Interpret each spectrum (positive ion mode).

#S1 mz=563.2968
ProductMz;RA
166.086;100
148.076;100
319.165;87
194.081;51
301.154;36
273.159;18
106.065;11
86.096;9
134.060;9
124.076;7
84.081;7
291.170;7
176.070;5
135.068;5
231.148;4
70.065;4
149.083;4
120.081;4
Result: Fragments with one fitting formula: 124.076 C7H10NO+, 106.065 C7H8N+, 86.096 C5H12N+, 84.081 C5H10N+. Formula candidates: C29H43N2O9+ (100% of fragment height). Elutes at 284 s.

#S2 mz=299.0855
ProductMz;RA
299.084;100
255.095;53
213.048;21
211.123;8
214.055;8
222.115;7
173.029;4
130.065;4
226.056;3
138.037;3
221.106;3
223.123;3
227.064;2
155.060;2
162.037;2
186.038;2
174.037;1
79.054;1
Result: Ion formula probably C16H15N2O2S+. Elutes at 245 s.
Peaks:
  130.065: C9H8N+
  138.037: C7H8NS+
  211.123: C14H15N2+ loss of C2O2S
  213.048: C12H9N2S+ loss of C4H6O2
  214.055: C12H10N2S+•
  222.115: C15H14N2+•
  223.123: C15H15N2+ loss of CO2S
  227.064: C13H11N2S+ loss of C3H4O2
  255.095: C15H15N2S+ loss of CO2
  299.084: precursor

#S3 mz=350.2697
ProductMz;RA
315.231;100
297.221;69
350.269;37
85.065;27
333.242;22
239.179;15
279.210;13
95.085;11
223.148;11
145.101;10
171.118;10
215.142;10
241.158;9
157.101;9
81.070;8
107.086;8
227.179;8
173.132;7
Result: Likely formula C21H32O3 ([M+NH4]+, ion C21H36NO3+). Elutes at 374 s.
Chance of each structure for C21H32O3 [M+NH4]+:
  11alpha-Hydroxy-5beta-pregnane-3,20-dione, CC(=O)C1CCC2C3CCC4CC(=O)CCC4(C)C3C(O)CC12C: 11%
  CC(=O)C1CCC2C3CC4OC45CC(O)CCC5(C)C3CCC12C: 6%
  something else: 83%
Peaks:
  81.070: C6H9+
  85.065: C5H9O+
  95.085: C7H11+
  107.086: C8H11+
  145.101: C11H13+
  157.101: C12H13+
  173.132: C13H17+
  239.179: C18H23+
  279.210: C21H27+ loss of H9NO3
  297.221: C21H29O+ loss of 2 H2O + NH3
  315.231: C21H31O2+ loss of H2O + NH3
  333.242: C21H33O3+ loss of NH3
  350.269: precursor

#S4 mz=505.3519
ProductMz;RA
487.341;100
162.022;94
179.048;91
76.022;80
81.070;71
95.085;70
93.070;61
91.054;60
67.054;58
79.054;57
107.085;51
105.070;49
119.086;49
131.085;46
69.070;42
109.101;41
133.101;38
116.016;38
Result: Ion formula probably C30H49O6+. Elutes at 388 s.
Peaks:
  67.054: C5H7+
  69.070: C5H9+
  79.054: C6H7+
  81.070: C6H9+
  91.054: C7H7+
  93.070: C7H9+
  95.085: C7H11+
  105.070: C8H9+
  107.085: C8H11+
  109.101: C8H13+
  119.086: C9H11+
  131.085: C10H11+
  133.101: C10H13+
  179.048: C13H7O+
  487.341: C30H47O5+ loss of H2O

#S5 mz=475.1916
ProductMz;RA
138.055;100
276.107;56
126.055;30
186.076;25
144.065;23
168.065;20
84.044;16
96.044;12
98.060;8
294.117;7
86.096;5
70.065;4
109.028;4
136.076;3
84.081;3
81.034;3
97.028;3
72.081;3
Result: Formula candidates: C20H31N2O11+ (100% of fragment height). Assuming C20H31N2O11+: peaks explained: 294.117 C11H20NO8+, 276.107 C11H18NO7+, 186.076 C8H12NO4+, 168.065 C8H10NO3+, 144.065 C6H10NO3+, 138.055 C7H8NO2+, 126.055 C6H8NO2+, 98.060 C5H8NO+, 96.044 C5H6NO+, 86.096 C5H12N+, 84.044 C4H6NO+, 70.065 C4H8N+. Elutes at 67 s.

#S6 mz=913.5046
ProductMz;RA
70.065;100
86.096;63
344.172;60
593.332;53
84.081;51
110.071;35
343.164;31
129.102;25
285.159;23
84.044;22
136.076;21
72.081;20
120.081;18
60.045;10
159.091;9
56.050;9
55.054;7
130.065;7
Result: Fragments with one fitting formula: 159.091 C10H11N2+, 136.076 C8H10NO+, 130.065 C9H8N+, 129.102 C6H13N2O+, 120.081 C8H10N+, 110.071 C5H8N3+, 86.096 C5H12N+, 84.081 C5H10N+, 84.044 C4H6NO+, 72.081 C4H10N+, 70.065 C4H8N+, 60.045 C2H6NO+, 56.050 C3H6N+, 55.054 C4H7+. Elutes at 292 s.

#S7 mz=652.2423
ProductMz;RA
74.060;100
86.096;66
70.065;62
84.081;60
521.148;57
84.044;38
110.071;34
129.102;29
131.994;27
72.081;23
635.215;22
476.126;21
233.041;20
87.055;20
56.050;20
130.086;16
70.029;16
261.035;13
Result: Losses from the precursor: NH3 to 635.215. Fragments with one fitting formula: 130.086 C6H12NO2+, 129.102 C6H13N2O+, 110.071 C5H8N3+, 87.055 C3H7N2O+, 86.096 C5H12N+, 84.081 C5H10N+, 84.044 C4H6NO+, 74.060 C3H8NO+, 72.081 C4H10N+, 70.065 C4H8N+, 70.029 C3H4NO+, 56.050 C3H6N+. Formula candidates: C34H39ClN3O8+ (95% of fragment height). Elutes at 214 s.

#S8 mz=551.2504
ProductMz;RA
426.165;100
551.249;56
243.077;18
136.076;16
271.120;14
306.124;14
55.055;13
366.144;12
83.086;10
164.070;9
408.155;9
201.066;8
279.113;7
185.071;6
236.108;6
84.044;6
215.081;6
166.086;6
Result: Fragments with one fitting formula: 136.076 C8H10NO+, 84.044 C4H6NO+, 83.086 C6H11+, 55.055 C4H7+. Formula candidates: C29H35N4O7+ (100% of fragment height). Elutes at 311 s.

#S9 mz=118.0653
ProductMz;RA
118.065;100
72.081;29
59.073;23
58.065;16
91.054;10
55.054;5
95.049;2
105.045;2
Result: The ion is C8H8N+. Elutes at 261 s.

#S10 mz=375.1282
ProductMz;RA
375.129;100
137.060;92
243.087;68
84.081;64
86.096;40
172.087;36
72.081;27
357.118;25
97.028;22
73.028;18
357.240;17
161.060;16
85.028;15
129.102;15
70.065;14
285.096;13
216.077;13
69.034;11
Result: [M+H]+ of C17H18N4O6; a weak lead is Vitamin B2 aldehyde, Cc1cc2nc3c(=O)[nH]c(=O)nc-3n(CC(O)C(O)C(O)C=O)c2cc1C or something close to it. Class: Pteridines and derivatives. Elutes at 229 s.
Chance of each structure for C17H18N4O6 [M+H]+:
  Vitamin B2 aldehyde, Cc1cc2nc3c(=O)[nH]c(=O)nc-3n(CC(O)C(O)C(O)C=O)c2cc1C: 41%
  Cc1cc2nc3c(=O)[nH]c(=O)nc-3n(CC3OC(O)C(O)C3O)c2cc1C: 14%
  Cc1cc2nc3c(=O)[nH]c(=O)nc-3n(C3OCC(O)C(O)C3O)c2cc1C: 4%
  something else: 41%
Peaks:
  69.034: C4H5O+
  70.065: C4H8N+
  72.081: C4H10N+
  73.028: C3H5O2+
  84.081: C5H10N+
  85.028: C4H5O2+
  86.096: C5H12N+
  97.028: C5H5O2+
  129.102: C6H13N2O+
  137.060: C8H9O2+
  161.060: C10H9O2+
  172.087: C10H10N3+
  216.077: C11H10N3O2+
  243.087: C12H11N4O2+
  285.096: C11H15N3O6+•
  357.118: C17H17N4O5+ loss of H2O
  375.129: precursor

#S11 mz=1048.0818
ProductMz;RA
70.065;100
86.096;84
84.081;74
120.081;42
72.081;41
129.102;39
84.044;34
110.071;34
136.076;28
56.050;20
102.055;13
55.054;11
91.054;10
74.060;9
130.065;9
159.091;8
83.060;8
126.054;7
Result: Fragments with one fitting formula: 159.091 C10H11N2+, 136.076 C8H10NO+, 130.065 C9H8N+, 129.102 C6H13N2O+, 120.081 C8H10N+, 110.071 C5H8N3+, 102.055 C4H8NO2+, 91.054 C7H7+, 86.096 C5H12N+, 84.081 C5H10N+, 84.044 C4H6NO+, 83.060 C4H7N2+, 74.060 C3H8NO+, 72.081 C4H10N+, 70.065 C4H8N+, 56.050 C3H6N+, 55.054 C4H7+. Elutes at 308 s.

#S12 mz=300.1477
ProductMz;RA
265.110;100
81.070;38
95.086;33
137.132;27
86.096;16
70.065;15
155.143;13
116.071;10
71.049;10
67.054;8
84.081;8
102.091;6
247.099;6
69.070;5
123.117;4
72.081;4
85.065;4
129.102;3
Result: Ion formula probably C11H26NO6S+. This scan alone may not settle the call. Elutes at 224 s.
Peaks:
  67.054: C5H7+
  69.070: C5H9+
  71.049: C4H7O+
  81.070: C6H9+
  95.086: C7H11+
  123.117: C9H15+
  137.132: C10H17+
  155.143: C10H19O+
  247.099: C11H19O4S+ loss of 2 H2O + NH3
  265.110: C11H21O5S+ loss of H2O + NH3

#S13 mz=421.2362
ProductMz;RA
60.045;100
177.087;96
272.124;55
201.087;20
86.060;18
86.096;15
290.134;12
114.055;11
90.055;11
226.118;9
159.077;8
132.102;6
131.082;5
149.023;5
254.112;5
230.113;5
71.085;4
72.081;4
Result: Fragments with one fitting formula: 159.077 C6H11N2O3+, 132.102 C6H14NO2+, 131.082 C5H11N2O2+, 114.055 C5H8NO2+, 90.055 C3H8NO2+, 86.096 C5H12N+, 86.060 C4H8NO+, 60.045 C2H6NO+. Formula candidates: C19H37N2O6S+ (90% of fragment height). Elutes at 74 s.

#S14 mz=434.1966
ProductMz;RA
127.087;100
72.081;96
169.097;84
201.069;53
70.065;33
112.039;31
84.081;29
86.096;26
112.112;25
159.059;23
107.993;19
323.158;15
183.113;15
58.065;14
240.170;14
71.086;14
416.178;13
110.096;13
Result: Fragments with one fitting formula: 169.097 C8H13N2O2+, 127.087 C6H11N2O+, 112.112 C7H14N+, 112.039 C5H6NO2+, 110.096 C7H12N+, 86.096 C5H12N+, 84.081 C5H10N+, 72.081 C4H10N+, 71.086 C5H11+, 70.065 C4H8N+, 58.065 C3H8N+. Formula candidates: C18H32N3O7S+ (89% of fragment height). Elutes at 74 s.

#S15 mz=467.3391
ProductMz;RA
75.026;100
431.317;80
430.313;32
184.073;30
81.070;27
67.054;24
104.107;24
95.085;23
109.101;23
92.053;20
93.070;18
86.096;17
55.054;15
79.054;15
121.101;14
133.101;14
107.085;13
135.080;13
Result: Ion formula probably C27H48NO3S+. The selected precursor is its M+1 isotope peak. Elutes at 423 s.

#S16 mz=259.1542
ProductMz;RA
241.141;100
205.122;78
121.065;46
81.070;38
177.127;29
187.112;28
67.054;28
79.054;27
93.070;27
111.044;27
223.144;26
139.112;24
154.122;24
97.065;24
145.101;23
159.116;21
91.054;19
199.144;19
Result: Likely formula C13H22O5 ([M+H]+, ion C13H23O5+). Elutes at 256 s.
Chance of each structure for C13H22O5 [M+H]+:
  O=C(O)CCCCCCCCC(=O)CCC(=O)O (in silico): 12%
  7-oxotridecanedioic acid, O=C(O)CCCCCC(=O)CCCCCC(=O)O: 4%
  something else: 84%
Peaks:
  67.054: C5H7+
  79.054: C6H7+
  81.070: C6H9+
  91.054: C7H7+
  93.070: C7H9+
  97.065: C6H9O+
  111.044: C6H7O2+
  121.065: C8H9O+
  139.112: C9H15O+
  145.101: C11H13+
  159.116: C12H15+
  177.127: C12H17O+ loss of CH6O4
  187.112: C13H15O+ loss of H8O4
  205.122: C13H17O2+ loss of 3 H2O

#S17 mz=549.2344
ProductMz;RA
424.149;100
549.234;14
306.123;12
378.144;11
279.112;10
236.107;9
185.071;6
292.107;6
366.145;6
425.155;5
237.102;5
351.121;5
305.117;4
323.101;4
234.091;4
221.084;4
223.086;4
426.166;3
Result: Formula candidates: C29H33N4O7+ (96% of fragment height). Elutes at 302 s.

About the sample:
Species: Mus musculus
Acquired on: Q Exactive
Project: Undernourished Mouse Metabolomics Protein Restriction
